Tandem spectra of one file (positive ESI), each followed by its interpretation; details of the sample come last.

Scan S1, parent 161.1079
# WEAK, up to 20%
91.055 [C7H7+], 115.054 [C9H7+], 116.060, 117.069, 127.053, 128.053, 145.084, 155.061
# STRONG, over 20%
143.073 [C10H9N+•], 144.081 [C10H10N+]
Annotation?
Likely Tryptamine, NCCc1c[nH]c2ccccc12 (C10H12N2, [M+H]+). Likely class: Indoles and derivatives. Estimated probability 0.83. Retention time: 1.2 min.
Chance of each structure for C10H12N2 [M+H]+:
- Tryptamine, NCCc1c[nH]c2ccccc12 (0.83)
- none of these (0.17)

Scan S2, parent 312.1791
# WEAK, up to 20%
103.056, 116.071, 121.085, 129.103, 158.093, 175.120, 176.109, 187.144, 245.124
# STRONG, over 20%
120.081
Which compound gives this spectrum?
Small ions: 129.103 C6H13N2O+, 120.081 C8H10N+, 116.071 C5H10NO2+. Retention time: 2.6 min.

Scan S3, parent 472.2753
# WEAK, up to 20%
70.065 [C4H8N+], 72.080 [C4H10N+], 84.080, 86.096 [C5H12N+], 129.101, 171.112, 173.092 [C7H13N2O3+], 188.109
# STRONG, over 20%
159.115, 187.108 [C8H15N2O3+]
Identity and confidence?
Ion formula probably C21H38N5O7+. Estimated probability 0.53. Retention time: 2.4 min.

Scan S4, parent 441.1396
# WEAK, up to 20%
70.065, 86.097, 117.035, 120.081, 129.103, 178.058, 186.126, 197.132
# STRONG, over 20%
145.029 [C9H5O2+], 177.055 [C10H9O3+]
Which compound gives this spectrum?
Ion formula probably C20H25O11+. Estimated probability 0.70. Retention time: 2.9 min.
Chance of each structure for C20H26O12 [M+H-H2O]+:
- COc1cc(C=CC(=O)OC2C(OCC3OC(O)C(O)C3O)OC(CO)C2O)ccc1O (0.07)
- COc1cc(C=CC(=O)OC2C(OCC(O)C(O)C(O)C=O)OC(CO)C2O)ccc1O (0.05)
- COc1cc(C=CC(=O)OCC2OC(OC3C(O)COC(O)C3O)C(O)C2O)ccc1O (0.04)
- COc1cc(C=CC(=O)OCC2OC(O)C(OC3OCC(O)C(O)C3O)C2O)ccc1O (0.04)
- 2'-(E)-Feruloyl-3-(arabinosylxylose), COc1cc(C=CC(=O)OC2C(OC3C(O)COC(O)C3O)OC(CO)C2O)ccc1O (0.03)
- none of these (0.77)

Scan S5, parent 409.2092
# WEAK, up to 20%
165.056, 184.117
# STRONG, over 20%
86.096 [C5H12N+], 136.077 [C8H10NO+], 141.103 [C7H13N2O+], 155.119 [C8H15N2O+], 166.086 [C9H12NO2+], 182.082 [C9H12NO3+], 183.114 [C9H15N2O2+], 200.139 [C9H18N3O2+]
Annotation?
Tentatively Asn-Leu-Tyr, CC(C)CC(NC(=O)C(N)CC(N)=O)C(=O)NC(Cc1ccc(O)cc1)C(=O)O or a related isomer (C19H28N4O6, [M+H]+). Likely class: Polypeptides. Estimated probability 0.52. Retention time: 2.4 min.
Chance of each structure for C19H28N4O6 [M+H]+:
- Asn-Leu-Tyr, CC(C)CC(NC(=O)C(N)CC(N)=O)C(=O)NC(Cc1ccc(O)cc1)C(=O)O (0.42)
- Asn-Ile-Tyr, CCC(C)C(NC(=O)C(N)CC(N)=O)C(=O)NC(Cc1ccc(O)cc1)C(=O)O (0.10)
- none of these (0.48)

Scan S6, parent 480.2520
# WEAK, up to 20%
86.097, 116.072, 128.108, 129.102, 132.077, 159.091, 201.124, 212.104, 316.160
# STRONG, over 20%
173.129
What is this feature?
Small ions: 128.108 C7H14NO+, 86.097 C5H12N+. Retention time: 2.8 min.

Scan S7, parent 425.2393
# WEAK, up to 20%
72.081 [C4H10N+], 183.150 [C10H19N2O+], 211.144 [C11H19N2O2+], 213.124 [C10H17N2O3+], 267.184, 285.193 [C13H25N4O3+]
# STRONG, over 20%
116.071 [C5H10NO2+], 129.102 [C6H13N2O+], 157.098 [C7H13N2O2+], 214.119 [C9H16N3O3+]
What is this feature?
Ion formula probably C20H33N4O6+. Estimated probability 0.59. Retention time: 2.6 min.
Chance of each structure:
- Pro-Pro, O=C(O)C1CCCN1C(=O)C1CCCN1 as [2M+H]+ (0.13)
- CC(C)CC(NC(=O)C(C)NC=O)C(=O)N1CCCC1C(=O)N1CCCC1C(=O)O as [M+H]+ (in silico) (0.07)
- none of these (0.80)

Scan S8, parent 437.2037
# WEAK, up to 20%
116.071 [C5H10NO2+], 133.077, 161.072, 196.080, 224.075, 232.146, 294.144, 322.142
# STRONG, over 20%
195.077 [C9H11N2O3+], 223.072 [C10H11N2O4+]
What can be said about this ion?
Ion formula probably C20H29N4O7+. Estimated probability 0.58. Retention time: 2.5 min.

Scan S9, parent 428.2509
# WEAK, up to 20%
72.081 [C4H10N+], 130.106, 158.100, 183.150 [C10H19N2O+], 267.182
# STRONG, over 20%
116.071 [C5H10NO2+], 129.103 [C6H13N2O+], 157.098 [C7H13N2O2+], 214.119 [C9H16N3O3+], 285.192 [C13H25N4O3+]
Which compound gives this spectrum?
Tentatively CC(C)C(NC(=O)CN)C(=O)NCC(=O)NC(C(=O)N1CCCC1C(=O)O)C(C)C or a related isomer (C19H33N5O6, [M+H]+). Likely class: Polypeptides. Estimated probability 0.61. Retention time: 2.6 min.
Chance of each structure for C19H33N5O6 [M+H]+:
- CC(C)C(NC(=O)CN)C(=O)NCC(=O)NC(C(=O)N1CCCC1C(=O)O)C(C)C (0.61)
- none of these (0.39)

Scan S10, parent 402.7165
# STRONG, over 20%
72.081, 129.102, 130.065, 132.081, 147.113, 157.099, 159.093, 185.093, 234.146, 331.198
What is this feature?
Small ions: 159.093 C10H11N2+, 147.113 C6H15N2O2+, 132.081 C9H10N+, 130.065 C9H8N+, 72.081 C4H10N+. Retention time: 2.6 min.

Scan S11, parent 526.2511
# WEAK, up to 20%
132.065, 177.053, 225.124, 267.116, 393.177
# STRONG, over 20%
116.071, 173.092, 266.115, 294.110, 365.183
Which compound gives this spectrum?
Small ions: 173.092 C7H13N2O3+, 132.065 C5H10NO3+, 116.071 C5H10NO2+. Retention time: 2.5 min.

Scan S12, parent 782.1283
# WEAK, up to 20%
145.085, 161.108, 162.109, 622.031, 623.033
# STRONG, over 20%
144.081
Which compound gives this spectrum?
Small ions: 161.108 C10H13N2+, 144.081 C10H10N+. Retention time: 1.2 min.

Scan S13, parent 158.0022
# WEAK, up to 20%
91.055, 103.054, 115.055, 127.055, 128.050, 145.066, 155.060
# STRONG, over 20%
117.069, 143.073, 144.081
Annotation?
No annotation. Retention time: 1.2 min.

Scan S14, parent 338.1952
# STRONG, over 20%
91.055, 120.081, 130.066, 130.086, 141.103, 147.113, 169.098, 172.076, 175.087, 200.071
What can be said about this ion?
Ion formula probably C16H29NNaO5+. Another ion of the same compound would help confirm this. Retention time: 2.7 min.

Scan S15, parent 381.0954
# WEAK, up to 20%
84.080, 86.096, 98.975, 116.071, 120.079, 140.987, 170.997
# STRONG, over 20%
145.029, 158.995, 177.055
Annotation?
Small ions: 116.071 C5H10NO2+, 86.096 C5H12N+, 84.080 C5H10N+. Retention time: 2.8 min.

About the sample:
Organism or sample type: Acinonyx jubatus
Acquired on: maXis
Study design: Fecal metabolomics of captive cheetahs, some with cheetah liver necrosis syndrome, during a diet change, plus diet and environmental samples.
Sample metadata: treatment: Special Beef diet; health: healthy; material: feces
Title: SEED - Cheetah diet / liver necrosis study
